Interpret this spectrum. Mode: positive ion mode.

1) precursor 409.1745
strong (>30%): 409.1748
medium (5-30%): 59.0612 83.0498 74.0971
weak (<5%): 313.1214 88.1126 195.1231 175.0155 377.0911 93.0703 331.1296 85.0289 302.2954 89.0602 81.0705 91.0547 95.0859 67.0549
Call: Formula candidates: C23H25N2O5+, score 0.31. Neutral losses: C6H6 to 331.1296. Low-mass fragments fit 88.1126 C5H14N+, 74.0971 C4H12N+, 59.0612 C2H7N2+. RT 0.9 min.

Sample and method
Source: Homo sapiens
Study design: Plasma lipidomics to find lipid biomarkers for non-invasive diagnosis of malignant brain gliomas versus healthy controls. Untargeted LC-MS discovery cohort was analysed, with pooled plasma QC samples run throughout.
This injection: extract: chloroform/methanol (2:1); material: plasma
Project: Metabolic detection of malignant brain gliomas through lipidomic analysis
Keywords: Malignant brain gliomas, Lipidomics
Repository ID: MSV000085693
